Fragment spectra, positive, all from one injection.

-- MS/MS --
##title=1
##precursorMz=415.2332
91.053 | 55 = C7H7+; 95.084 | 41 = C7H11+; 105.069 | 87 = C8H9+;
107.085 | 47 = C8H11+; 119.085 | 264 = C9H11+; 133.100 | 126 = C10H13+;
147.116 | 53 = C11H15+; 175.148 | 999 = C13H19+; 176.151 | 128;
355.265 | 40; 413.265 | 116
Call: Ion C21H35O8+, likely [M+H]+ of C21H34O8; structure open. Confidence 0.90. RT = 259 s.
Structure candidates for C21H34O8 [M+H]+, most likely first: CC(=O)OC(C)C=CC1=C(C)CC(OC2OC(CO)C(O)C(O)C2O)CC1(C)C (in silico) (0.11) | not listed (0.89)

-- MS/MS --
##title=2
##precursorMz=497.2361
91.053 | 24 = C7H7+; 93.069 | 14 = C7H9+; 105.069 | 31 = C8H9+;
119.085 | 61 = C9H11+; 133.101 | 45 = C10H13+; 147.117 | 19 = C11H15+;
175.148 | 196 = C13H19+; 176.151 | 29; 317.174 | 19;
377.197 | 27; 437.215 | 238 = C23H33O8+ (loss of H5NaO2); 438.218 | 33;
495.259 | 84; 497.236 | 999 = C23H38NaO10+ (precursor)
Call: Ion formula probably C23H38NaO10+. Confidence 0.68. RT = 259 s

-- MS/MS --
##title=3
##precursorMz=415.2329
91.053 | 41; 95.084 | 45 = C7H11+; 105.069 | 60 = C8H9+;
119.085 | 193 = C9H11+; 121.100 | 45 = C9H13+; 133.101 | 98 = C10H13+;
175.148 | 999 = C13H19+; 176.152 | 117; 413.266 | 62;
413.302 | 96
Call: Ion C21H35O8+, likely [M+H]+ of C21H34O8; structure open. Confidence 0.89. RT = 259 s.
Structure candidates for C21H34O8 [M+H]+, most likely first: CC(=O)OC(C)C=CC1=C(C)CC(OC2OC(CO)C(O)C(O)C2O)CC1(C)C (in silico) (0.11) | not listed (0.89)

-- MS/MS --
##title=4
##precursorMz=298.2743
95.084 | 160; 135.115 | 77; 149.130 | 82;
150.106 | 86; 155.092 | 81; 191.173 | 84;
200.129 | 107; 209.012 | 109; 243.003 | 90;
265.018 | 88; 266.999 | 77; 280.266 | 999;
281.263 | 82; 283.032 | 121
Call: The ion is C18H36NO2+. RT = 261 s

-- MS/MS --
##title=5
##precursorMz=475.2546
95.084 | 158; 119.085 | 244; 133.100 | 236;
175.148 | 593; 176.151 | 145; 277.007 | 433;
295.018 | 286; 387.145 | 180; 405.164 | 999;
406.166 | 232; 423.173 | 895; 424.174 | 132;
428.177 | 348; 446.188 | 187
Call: Ion formula probably C23H39O10+. This scan alone may not settle the call. Some main peaks are unassigned, so the spectrum may be mixed. RT = 261 s

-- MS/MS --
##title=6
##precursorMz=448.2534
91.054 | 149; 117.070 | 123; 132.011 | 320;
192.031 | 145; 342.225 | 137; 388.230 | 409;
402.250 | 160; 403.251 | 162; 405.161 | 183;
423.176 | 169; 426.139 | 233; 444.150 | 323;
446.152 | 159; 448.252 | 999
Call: Neutral losses: C2H4O2 to 388.230. Low-mass fragments fit 91.054 C7H7+. Possible markers: 91.054 (benzyl or tropylium). No confident formula. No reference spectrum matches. RT = 261 s

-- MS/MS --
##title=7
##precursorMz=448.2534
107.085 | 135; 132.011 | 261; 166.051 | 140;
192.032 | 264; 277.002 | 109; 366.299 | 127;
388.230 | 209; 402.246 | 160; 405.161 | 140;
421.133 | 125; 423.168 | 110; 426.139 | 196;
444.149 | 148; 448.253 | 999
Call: Neutral losses: CH2O2 to 402.246, C2H4O2 to 388.230. Low-mass fragments fit 107.085 C8H11+. No confident formula. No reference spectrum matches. RT = 262 s

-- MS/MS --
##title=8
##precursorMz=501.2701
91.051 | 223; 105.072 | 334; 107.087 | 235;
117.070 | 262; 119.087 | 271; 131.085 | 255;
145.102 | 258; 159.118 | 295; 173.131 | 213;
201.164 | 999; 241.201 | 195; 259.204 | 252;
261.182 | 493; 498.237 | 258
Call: Ion formula probably C25H41O10+. This scan alone may not settle the call. RT = 262 s

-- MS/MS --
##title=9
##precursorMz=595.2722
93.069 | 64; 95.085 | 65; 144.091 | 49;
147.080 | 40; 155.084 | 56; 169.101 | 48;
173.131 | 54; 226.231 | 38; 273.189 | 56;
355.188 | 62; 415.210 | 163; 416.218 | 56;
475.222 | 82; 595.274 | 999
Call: Ion formula probably C28H44NaO12+. This scan alone may not settle the call. RT = 263 s

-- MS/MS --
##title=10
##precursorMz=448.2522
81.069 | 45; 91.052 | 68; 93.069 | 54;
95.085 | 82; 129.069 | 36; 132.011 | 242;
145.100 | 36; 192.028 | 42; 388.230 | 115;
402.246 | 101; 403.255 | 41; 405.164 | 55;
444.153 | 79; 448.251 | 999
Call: Neutral losses: C2H4O2 to 388.230. Low-mass fragments fit 129.069 C10H9+, 95.085 C7H11+, 93.069 C7H9+, 81.069 C6H9+. No confident formula. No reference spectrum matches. RT = 264 s

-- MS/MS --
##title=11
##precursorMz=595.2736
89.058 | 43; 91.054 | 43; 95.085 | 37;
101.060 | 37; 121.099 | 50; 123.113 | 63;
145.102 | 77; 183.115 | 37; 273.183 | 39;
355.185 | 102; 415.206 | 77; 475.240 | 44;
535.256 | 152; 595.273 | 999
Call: Ion formula probably C28H44NaO12+. This scan alone may not settle the call. RT = 264 s

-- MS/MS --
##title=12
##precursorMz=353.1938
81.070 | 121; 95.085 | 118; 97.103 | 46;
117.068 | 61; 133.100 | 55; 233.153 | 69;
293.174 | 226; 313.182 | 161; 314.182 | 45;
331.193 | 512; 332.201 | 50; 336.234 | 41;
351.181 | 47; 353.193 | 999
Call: Ion formula probably C17H30NaO6+. This scan alone may not settle the call. RT = 264 s

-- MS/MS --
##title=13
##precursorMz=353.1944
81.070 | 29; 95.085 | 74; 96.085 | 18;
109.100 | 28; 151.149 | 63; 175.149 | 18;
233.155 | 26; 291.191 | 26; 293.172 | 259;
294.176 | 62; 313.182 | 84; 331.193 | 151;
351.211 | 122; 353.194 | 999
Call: Ion formula probably C17H30NaO6+. This scan alone may not settle the call. RT = 266 s

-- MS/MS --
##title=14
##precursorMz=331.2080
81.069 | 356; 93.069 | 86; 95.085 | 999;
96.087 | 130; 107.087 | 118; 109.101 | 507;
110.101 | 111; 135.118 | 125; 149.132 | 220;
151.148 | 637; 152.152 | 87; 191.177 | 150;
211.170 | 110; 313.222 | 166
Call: Low-mass fragments fit 151.148 C11H19+, 149.132 C11H17+, 109.101 C8H13+, 95.085 C7H11+, 81.069 C6H9+. No confident formula. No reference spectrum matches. RT = 266 s

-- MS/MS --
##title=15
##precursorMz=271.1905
81.069 | 201 = C6H9+ (loss of C9H18O4); 83.086 | 60 = C6H11+ (loss of C9H16O4); 95.085 | 999 = C7H11+ (loss of C8H16O4);
99.079 | 43 = C6H11O+ (loss of C9H16O3); 109.100 | 320 = C8H13+ (loss of C7H14O4); 151.148 | 514 = C11H19+ (loss of C4H8O4);
152.152 | 77
Call: Ion C15H27O4+, likely [M+H]+ of C15H26O4; structure open. Confidence 0.88. RT = 267 s

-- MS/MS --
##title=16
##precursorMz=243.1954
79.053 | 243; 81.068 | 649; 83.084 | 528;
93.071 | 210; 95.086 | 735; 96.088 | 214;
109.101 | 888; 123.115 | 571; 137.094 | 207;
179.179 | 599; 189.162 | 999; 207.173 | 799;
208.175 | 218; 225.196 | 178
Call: Ion formula probably C14H27O3+. This scan alone may not settle the call. RT = 267 s

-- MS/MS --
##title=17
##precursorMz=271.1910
81.070 | 320 = C6H9+ (loss of C9H18O4); 83.087 | 77; 95.085 | 999 = C7H11+ (loss of C8H16O4);
109.101 | 327 = C8H13+ (loss of C7H14O4); 151.148 | 708 = C11H19+ (loss of C4H8O4); 152.148 | 49
Call: Ion C15H27O4+, likely [M+H]+ of C15H26O4; structure open. This scan alone may not settle the call. Confidence 0.83. RT = 267 s

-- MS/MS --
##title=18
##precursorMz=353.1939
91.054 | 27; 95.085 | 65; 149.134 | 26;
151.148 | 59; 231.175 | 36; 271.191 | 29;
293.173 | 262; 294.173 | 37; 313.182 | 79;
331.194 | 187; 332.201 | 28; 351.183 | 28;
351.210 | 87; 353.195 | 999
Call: Neutral losses: C2H4O2 to 293.173. Low-mass fragments fit 95.085 C7H11+, 91.054 C7H7+. No confident formula. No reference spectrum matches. RT = 268 s

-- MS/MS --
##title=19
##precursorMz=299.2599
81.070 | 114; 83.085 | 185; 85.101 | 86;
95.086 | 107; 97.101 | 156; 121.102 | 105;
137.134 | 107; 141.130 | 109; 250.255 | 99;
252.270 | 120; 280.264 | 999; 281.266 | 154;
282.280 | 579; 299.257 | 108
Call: Low-mass fragments fit 97.101 C7H13+, 95.086 C7H11+, 85.101 C6H13+, 83.085 C6H11+, 81.070 C6H9+. No confident formula. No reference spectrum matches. RT = 268 s

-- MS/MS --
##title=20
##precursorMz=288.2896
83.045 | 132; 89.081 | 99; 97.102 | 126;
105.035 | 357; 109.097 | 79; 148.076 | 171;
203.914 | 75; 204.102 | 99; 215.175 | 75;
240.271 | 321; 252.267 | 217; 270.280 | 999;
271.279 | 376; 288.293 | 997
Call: Neutral losses: 2 H2O to 252.267. No confident formula. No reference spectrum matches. RT = 269 s

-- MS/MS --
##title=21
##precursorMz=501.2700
95.085 | 80 = C7H11+; 105.070 | 43 = C8H9+; 107.085 | 49 = C8H11+;
117.070 | 68 = C9H9+; 119.085 | 54 = C9H11+; 131.086 | 83 = C10H11+;
133.102 | 49 = C10H13+; 145.101 | 172 = C11H13+; 159.117 | 87 = C12H15+;
201.164 | 999 = C15H21+; 202.166 | 134
Call: Ion formula probably C25H41O10+. Confidence 0.88. RT = 269 s

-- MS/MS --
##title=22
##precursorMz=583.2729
107.086 | 21; 117.070 | 24 = C9H9+; 119.086 | 20 = C9H11+;
131.085 | 27 = C10H11+; 145.101 | 43 = C11H13+; 159.116 | 30 = C12H15+;
201.164 | 86 = C15H21+; 202.166 | 15; 403.209 | 18 = C21H32NaO6+ (loss of C6H12O6);
463.234 | 25; 523.251 | 114 = C27H39O10+ (loss of H5NaO2); 524.258 | 35;
581.291 | 65; 583.272 | 999 = C27H44NaO12+ (precursor)
Call: Ion formula probably C27H44NaO12+. This scan alone may not settle the call. Confidence 0.78. RT = 270 s

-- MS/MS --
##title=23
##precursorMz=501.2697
95.085 | 109 = C7H11+; 105.071 | 41; 107.085 | 102 = C8H11+;
117.071 | 90; 119.085 | 62 = C9H11+; 131.085 | 56 = C10H11+;
133.102 | 62; 145.100 | 191 = C11H13+; 159.116 | 83 = C12H15+;
201.164 | 999 = C15H21+; 202.167 | 139; 219.172 | 47
Call: Ion formula probably C25H41O10+. Confidence 0.88. RT = 270 s

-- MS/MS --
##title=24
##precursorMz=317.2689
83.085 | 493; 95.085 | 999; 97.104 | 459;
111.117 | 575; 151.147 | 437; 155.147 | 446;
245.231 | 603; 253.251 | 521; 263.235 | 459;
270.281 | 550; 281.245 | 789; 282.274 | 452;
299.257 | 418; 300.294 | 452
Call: The ion is C18H37O4+. Some main peaks are unassigned, so the spectrum may be mixed. RT = 270 s

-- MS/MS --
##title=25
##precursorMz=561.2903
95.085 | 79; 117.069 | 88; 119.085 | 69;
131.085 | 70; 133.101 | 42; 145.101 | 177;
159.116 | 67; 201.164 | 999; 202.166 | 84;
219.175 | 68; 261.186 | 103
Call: Low-mass fragments fit 159.116 C12H15+, 145.101 C11H13+, 131.085 C10H11+, 119.085 C9H11+, 117.069 C9H9+, 95.085 C7H11+. No confident formula. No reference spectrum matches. RT = 270 s

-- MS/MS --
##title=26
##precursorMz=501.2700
79.054 | 107 = C6H7+; 81.070 | 64 = C6H9+; 91.053 | 124 = C7H7+;
93.068 | 62; 95.084 | 78; 117.071 | 87;
119.086 | 80 = C9H11+; 131.086 | 133 = C10H11+; 145.101 | 230 = C11H13+;
159.116 | 75 = C12H15+; 201.164 | 999 = C15H21+; 202.168 | 80;
259.202 | 76; 261.184 | 70 = C17H25O2+
Call: Ion C25H41O10+, likely [M+H]+ of C25H40O10; structure open. Confidence 0.79. RT = 271 s

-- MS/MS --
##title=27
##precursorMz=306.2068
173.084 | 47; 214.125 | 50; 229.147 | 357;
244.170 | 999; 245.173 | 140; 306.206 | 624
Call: Ion formula probably C18H28NO3+. This scan alone may not settle the call. RT = 271 s

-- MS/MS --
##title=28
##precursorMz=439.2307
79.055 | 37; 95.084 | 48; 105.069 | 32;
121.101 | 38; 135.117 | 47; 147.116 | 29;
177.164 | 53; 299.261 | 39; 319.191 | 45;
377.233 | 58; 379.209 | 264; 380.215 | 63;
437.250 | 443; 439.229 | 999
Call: The ion is C21H36NaO8+. This scan alone may not settle the call. RT = 273 s

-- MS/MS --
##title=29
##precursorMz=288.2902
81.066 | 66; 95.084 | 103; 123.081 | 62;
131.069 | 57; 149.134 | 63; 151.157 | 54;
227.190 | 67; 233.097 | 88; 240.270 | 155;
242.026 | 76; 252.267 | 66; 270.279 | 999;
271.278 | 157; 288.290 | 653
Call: Neutral losses: H2O to 270.279. Ranked ion formulas (unconfirmed): C17H38NO2+ (score 0.31, explains 17%). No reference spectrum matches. RT = 273 s

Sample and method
Sample origin: Homo sapiens
Instrument: maXis
Study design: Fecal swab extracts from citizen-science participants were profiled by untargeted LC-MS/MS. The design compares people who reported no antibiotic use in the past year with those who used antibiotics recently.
Material: feces (swab extract)
Extract: 90% ethanol
Method: RP C18 LC-MS/MS positive, maXis qTOF
Study: AMG 500 antibiotics 09222016
Tags: Fecal, American Gut, antibiotic
Accession: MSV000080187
